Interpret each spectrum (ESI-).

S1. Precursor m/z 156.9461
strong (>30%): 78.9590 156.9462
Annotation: Likely inorganic or metal-containing ion. A better scan would help confirm this. (p = 0.78). Observed at 950 s. CE 40.

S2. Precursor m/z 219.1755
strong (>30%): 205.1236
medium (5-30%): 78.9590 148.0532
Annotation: Ion formula probably C15H23O-. Much of the strong signal is not assigned to this ion. Observed at 950 s. CE 40.

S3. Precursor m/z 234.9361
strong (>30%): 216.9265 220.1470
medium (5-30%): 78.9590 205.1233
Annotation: Likely inorganic or metal-containing ion. (p = 0.80) The spectrum may be mixed. Observed at 950 s. CE 40.

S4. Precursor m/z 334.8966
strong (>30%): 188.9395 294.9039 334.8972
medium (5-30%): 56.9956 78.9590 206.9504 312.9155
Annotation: Likely inorganic or metal-containing ion. (p = 0.80). Observed at 951 s. CE 40.

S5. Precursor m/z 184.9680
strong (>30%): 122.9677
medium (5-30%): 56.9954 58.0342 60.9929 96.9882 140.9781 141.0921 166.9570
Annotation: Candidate ion formulas, none certain: C3H6O5PS- (score 0.57, explains 70%). If right, neutral C3H7O5PS, [M-H]-. Assuming C3H6O5PS-: main product ions: 166.9570 C3H4O4PS-, 140.9781 C2H6O3PS-. The spectrum may be mixed. Observed at 951 s. CE 40.

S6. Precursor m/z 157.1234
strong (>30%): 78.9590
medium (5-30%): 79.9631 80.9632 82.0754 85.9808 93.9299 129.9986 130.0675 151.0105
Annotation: Ion formula probably C9H17O2-. Much of the strong signal is not assigned to this ion. The spectrum may be mixed. Observed at 951 s. CE 40.

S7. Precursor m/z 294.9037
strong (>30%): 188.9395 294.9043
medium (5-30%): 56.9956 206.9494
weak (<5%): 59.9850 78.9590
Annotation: Likely inorganic or metal-containing ion. (p = 0.80). Observed at 951 s. CE 40.

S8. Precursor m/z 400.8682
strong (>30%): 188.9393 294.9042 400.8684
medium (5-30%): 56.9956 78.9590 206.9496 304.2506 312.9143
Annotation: Likely inorganic or metal-containing ion. (p = 0.80). Observed at 951 s. CE 40.

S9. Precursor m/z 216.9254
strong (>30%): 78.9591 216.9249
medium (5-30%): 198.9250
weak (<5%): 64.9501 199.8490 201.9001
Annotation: Likely inorganic or metal-containing ion. (p = 0.80). Observed at 951 s. CE 40.

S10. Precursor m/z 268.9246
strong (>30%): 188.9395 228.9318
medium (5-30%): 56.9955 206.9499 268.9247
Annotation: Likely inorganic or metal-containing ion. (p = 0.80). Observed at 951 s. CE 40.

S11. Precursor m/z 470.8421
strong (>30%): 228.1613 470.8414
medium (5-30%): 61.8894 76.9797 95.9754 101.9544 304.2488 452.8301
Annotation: Likely inorganic or metal-containing ion. (p = 0.65). Observed at 952 s. CE 40.

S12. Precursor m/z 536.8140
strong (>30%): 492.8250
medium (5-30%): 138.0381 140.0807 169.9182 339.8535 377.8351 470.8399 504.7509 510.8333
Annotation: Likely inorganic or metal-containing ion. (p = 0.65). Observed at 952 s. CE 40.

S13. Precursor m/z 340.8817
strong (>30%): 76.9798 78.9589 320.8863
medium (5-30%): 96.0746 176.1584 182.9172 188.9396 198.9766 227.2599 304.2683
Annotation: Likely inorganic or metal-containing ion. (p = 0.80). Observed at 953 s. CE 40.

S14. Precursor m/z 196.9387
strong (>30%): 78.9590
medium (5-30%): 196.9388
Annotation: Likely inorganic or metal-containing ion. (p = 0.80). Observed at 953 s. CE 40.

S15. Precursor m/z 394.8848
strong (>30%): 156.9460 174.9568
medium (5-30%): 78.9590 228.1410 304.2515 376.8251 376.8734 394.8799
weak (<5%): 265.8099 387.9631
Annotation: Likely inorganic or metal-containing ion. (p = 0.80). Observed at 953 s. CE 40.

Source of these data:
Acquired on: Thermo Q Exactive HF-X Orbitrap
Method: negative ion data-dependent MS/MS
Run type: pooled QC
Run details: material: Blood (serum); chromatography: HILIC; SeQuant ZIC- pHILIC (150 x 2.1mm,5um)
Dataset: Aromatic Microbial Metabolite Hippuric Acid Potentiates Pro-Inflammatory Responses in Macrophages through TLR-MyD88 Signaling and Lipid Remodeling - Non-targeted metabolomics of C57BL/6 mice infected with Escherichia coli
